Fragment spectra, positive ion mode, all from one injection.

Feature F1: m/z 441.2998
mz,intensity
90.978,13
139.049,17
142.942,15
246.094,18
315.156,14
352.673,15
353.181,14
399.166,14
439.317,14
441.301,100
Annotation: Tentative composition C26H42NaO4+. Another ion of the same compound would help confirm this. It comes off at 545 s.

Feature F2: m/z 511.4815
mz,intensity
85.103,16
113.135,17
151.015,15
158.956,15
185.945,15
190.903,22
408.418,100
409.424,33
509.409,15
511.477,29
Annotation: By mass alone: 85.103 C6H13+. Formula candidates: C31H63N2O3+ (36% of fragment height). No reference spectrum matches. It comes off at 550 s.

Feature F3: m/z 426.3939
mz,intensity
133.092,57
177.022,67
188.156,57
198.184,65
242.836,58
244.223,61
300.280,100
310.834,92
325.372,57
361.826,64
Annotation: Tentative composition C26H52NO3+. A better scan would help confirm this. Much of the strong signal is not assigned to this ion. It comes off at 543 s.

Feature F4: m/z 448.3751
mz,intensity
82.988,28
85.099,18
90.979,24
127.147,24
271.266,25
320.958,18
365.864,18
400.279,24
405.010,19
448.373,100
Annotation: Tentative composition C26H51NNaO3+. Another ion of the same compound would help confirm this. Much of the strong signal is not assigned to this ion. It comes off at 543 s.

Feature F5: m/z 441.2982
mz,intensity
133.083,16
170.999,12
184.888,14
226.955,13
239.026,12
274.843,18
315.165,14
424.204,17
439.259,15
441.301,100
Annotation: Tentative composition C26H42NaO4+. Another ion of the same compound would help confirm this. Much of the strong signal is not assigned to this ion. It comes off at 548 s.

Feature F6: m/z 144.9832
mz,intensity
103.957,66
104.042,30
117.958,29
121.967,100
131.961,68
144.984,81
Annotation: Reads as inorganic or metal-containing ion. A better scan would help confirm this. It comes off at 541 s.

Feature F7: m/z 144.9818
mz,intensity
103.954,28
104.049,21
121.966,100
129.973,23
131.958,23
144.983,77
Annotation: Reads as iron adduct ion (FeC3H7NO2+). It comes off at 550 s.

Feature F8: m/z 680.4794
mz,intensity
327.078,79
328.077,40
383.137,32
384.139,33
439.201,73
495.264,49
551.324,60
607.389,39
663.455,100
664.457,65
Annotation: Tentative composition C42H67NO4P+. It comes off at 550 s.
Peak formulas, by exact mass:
- 383.137 = C22H24O4P+
- 384.139 = C21H23NO4P+
- 439.201 = C26H32O4P+
- 495.264 = C30H40O4P+ (loss of C12H27N)
- 551.324 = C34H48O4P+ (loss of C8H19N)
- 607.389 = C38H56O4P+ (loss of C4H11N)
- 663.455 = C42H64O4P+ (loss of NH3)

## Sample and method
Organism listed for the study: Homo sapiens
Instrument: maXis
Preparation in this study: Products extracted in 50:50 ethanol/water, dried, resuspended with internal standards (fluconazole, amitriptyline); UPLC C18 column, maXis Q-TOF, positive ESI, data-dependent MS/MS, m/z 80-2000.
Sample metadata: material: personal beauty product; method: UPLC-Q-TOF maXis positive mode
Project: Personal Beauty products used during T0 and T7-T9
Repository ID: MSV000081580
